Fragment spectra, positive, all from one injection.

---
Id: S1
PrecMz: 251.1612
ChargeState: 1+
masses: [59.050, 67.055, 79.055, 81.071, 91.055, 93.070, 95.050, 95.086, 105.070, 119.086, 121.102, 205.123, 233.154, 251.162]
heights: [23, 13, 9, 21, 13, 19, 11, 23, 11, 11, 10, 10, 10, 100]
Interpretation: C13H24NaO3+; most likely C13H24O3 as [M+Na]+. No structure assigned. Confidence 0.75. Observed at 151 s.
Peak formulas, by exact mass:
- 59.050 C3H7O+ (loss of C10H17NaO2)
- 67.055 C5H7+ (loss of C8H17NaO3)
- 79.055 C6H7+ (loss of C7H17NaO3)
- 81.071 C6H9+ (loss of C7H15NaO3)
- 91.055 C7H7+ (loss of C6H17NaO3)
- 93.070 C7H9+ (loss of C6H15NaO3)
- 95.050 C6H7O+ (loss of C7H17NaO2)
- 95.086 C7H11+ (loss of C6H13NaO3)
- 105.070 C8H9+ (loss of C5H15NaO3)
- 119.086 C9H11+ (loss of C4H13NaO3)
- 121.102 C9H13+ (loss of C4H11NaO3)
- 251.162 precursor

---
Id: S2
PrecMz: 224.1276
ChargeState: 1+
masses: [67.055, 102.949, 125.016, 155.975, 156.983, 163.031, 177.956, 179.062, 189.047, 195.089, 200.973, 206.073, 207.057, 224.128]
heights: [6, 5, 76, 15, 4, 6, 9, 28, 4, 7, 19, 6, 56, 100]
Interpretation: Tentative composition C12H18NO3+. The call may need more than this one scan. Some main peaks are unassigned, so the spectrum may be mixed. Observed at 152 s.

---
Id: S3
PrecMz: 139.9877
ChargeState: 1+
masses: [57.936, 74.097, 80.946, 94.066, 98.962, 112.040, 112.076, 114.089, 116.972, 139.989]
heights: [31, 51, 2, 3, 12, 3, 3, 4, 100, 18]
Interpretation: Likely inorganic or metal-containing ion. This scan alone may not settle the call. Confidence 0.78. Observed at 153 s.

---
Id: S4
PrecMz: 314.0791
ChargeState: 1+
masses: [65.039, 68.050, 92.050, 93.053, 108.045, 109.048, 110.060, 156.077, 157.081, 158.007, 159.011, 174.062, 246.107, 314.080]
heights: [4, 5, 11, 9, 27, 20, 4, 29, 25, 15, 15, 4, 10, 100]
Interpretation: By mass alone: 156.077 C6H10N3O2+, 110.060 C6H8NO+, 108.045 C6H6NO+, 92.050 C6H6N+, 68.050 C4H6N+, 65.039 C5H5+. Observed at 152 s.

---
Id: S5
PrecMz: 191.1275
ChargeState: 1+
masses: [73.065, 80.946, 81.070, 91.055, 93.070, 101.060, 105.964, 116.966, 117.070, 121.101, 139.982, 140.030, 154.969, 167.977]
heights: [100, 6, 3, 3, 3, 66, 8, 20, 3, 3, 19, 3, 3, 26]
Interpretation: C9H19O4+; most likely C9H18O4 as [M+H]+. No structure assigned. Confidence 0.88. Observed at 152 s.
Peak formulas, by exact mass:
- 73.065 C4H9O+ (loss of C5H10O3)
- 101.060 C5H9O2+ (loss of C4H10O2)
Candidates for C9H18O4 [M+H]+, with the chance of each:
- 1-(1-methoxypropan-2-yloxy)propan-2-yl acetate, COCC(C)OCC(C)OC(C)=O 19%
- not listed 81%

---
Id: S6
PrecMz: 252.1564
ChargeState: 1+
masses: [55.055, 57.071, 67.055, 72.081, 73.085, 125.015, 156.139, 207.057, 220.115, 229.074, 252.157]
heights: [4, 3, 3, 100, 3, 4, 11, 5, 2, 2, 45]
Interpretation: Tentative composition C12H23NNaO3+. Confidence 0.53. Observed at 154 s.
Peak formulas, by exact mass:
- 72.081 C4H10N+ (loss of C8H13NaO3)
- 156.139 C9H18NO+ (loss of C3H5NaO2)
- 252.157 precursor

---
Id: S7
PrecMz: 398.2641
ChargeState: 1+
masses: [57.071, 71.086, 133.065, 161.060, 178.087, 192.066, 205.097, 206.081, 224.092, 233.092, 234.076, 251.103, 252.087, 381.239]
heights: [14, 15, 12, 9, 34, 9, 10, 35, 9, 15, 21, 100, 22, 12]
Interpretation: Neutral losses: NH3 to 381.239. By mass alone: 71.086 C5H11+, 57.071 C4H9+. Observed at 155 s.

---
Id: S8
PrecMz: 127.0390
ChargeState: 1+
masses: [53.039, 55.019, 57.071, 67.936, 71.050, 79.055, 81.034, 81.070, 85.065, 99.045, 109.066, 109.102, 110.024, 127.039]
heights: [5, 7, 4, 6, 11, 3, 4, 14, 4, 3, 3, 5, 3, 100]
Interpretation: Neutral losses: CO to 99.045, CH2O2 to 81.034, C2H2O3 to 53.039. By mass alone: 99.045 C5H7O2+, 81.034 C5H5O+, 79.055 C6H7+, 71.050 C4H7O+, 55.019 C3H3O+. Observed at 151 s.

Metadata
Species: Mus musculus
Mass spectrometer: Q Exactive Plus
Extract: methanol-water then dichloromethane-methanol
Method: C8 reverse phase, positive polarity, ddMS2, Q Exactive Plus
Health: influenza
Material: lung tissue
Treatment: influenza A virus infection
Study: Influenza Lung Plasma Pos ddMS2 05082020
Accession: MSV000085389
